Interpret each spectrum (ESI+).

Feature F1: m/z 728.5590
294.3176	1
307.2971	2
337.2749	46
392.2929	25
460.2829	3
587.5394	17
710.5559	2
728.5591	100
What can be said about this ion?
A weak lead: PE O-36:3, C41H78NO7P, [M+H]+. Elutes at 447 s.
Annotated peaks: m/z 307.2971 C21H39O+; m/z 337.2749 C21H37O3+; m/z 460.2829 C23H43NO6P+; m/z 587.5394 C39H71O3+; m/z 728.5591 precursor

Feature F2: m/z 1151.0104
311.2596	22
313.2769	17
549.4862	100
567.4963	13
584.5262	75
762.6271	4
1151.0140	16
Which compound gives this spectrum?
The ion is C70H136NO10+. This ion alone may not settle the call. Some main peaks are unassigned, so the spectrum may be mixed. Elutes at 450 s.

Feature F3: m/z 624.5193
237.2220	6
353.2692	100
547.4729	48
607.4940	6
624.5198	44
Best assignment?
Tentative composition C37H70NO6+. Elutes at 447 s.
Annotated peaks: m/z 237.2220 C16H29O+; m/z 353.2692 C21H37O4+; m/z 547.4729 C35H63O4+; m/z 607.4940 C37H67O6+; m/z 624.5198 precursor

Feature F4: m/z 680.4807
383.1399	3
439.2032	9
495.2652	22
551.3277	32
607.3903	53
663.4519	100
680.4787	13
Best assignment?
[M+NH4]+ of C42H63O4P, probably Tris(2,4-di-tert-butylphenyl)phosphate, CC(C)(C)c1ccc(OP(=O)(Oc2ccc(C(C)(C)C)cc2C(C)(C)C)Oc2ccc(C(C)(C)C)cc2C(C)(C)C)c(C(C)(C)C)c1. Elutes at 454 s.
Possible structures for C42H63O4P [M+NH4]+ (probability): Tris(2,4-di-tert-butylphenyl)phosphate, CC(C)(C)c1ccc(OP(=O)(Oc2ccc(C(C)(C)C)cc2C(C)(C)C)Oc2ccc(C(C)(C)C)cc2C(C)(C)C)c(C(C)(C)C)c1 0.73; tris(3,5-ditert-butylphenyl) phosphate, CC(C)(C)c1cc(OP(=O)(Oc2cc(C(C)(C)C)cc(C(C)(C)C)c2)Oc2cc(C(C)(C)C)cc(C(C)(C)C)c2)cc(C(C)(C)C)c1 0.04; something else 0.23
Annotated peaks: m/z 439.2032 C26H32O4P+; m/z 495.2652 C30H40O4P+; m/z 551.3277 C34H48O4P+; m/z 607.3903 C38H56O4P+; m/z 663.4519 C42H64O4P+; m/z 680.4787 precursor

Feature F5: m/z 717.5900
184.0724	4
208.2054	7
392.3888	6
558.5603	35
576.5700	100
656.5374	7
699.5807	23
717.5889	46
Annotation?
Probably PE-Cer 38:1;O2, C40H81N2O6P, as [M+H]+. Elutes at 442 s.
Annotated peaks: m/z 208.2054 C14H26N+; m/z 392.3888 C26H50NO+; m/z 558.5603 C38H72NO+; m/z 576.5700 C38H74NO2+; m/z 656.5374 C38H75NO5P+; m/z 699.5807 C40H80N2O5P+; m/z 717.5889 precursor

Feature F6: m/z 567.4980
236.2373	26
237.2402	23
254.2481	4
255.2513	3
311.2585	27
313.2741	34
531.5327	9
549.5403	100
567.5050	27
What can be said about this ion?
The ion is C35H67O5+. Some main peaks are unassigned, so the spectrum may be mixed. Elutes at 446 s.

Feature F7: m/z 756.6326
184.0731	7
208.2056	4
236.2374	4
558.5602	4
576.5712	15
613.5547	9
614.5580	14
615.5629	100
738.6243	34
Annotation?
The ion is C44H86NO8+. Elutes at 448 s.

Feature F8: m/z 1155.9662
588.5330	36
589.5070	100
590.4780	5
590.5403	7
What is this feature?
Tentative composition C70H132NaO10+. This ion alone may not settle the call. Some main peaks are unassigned, so the spectrum may be mixed. Elutes at 451 s.

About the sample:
Study design: Aedes albopictus were reared under short-day (diapause-inducing) or long-day (diapause-averting) photoperiod. Eggs were snap-frozen 11 days after oviposition. The study compares metabolomic and lipidomic profiles of diapausing and non-diapausing eggs.
Sample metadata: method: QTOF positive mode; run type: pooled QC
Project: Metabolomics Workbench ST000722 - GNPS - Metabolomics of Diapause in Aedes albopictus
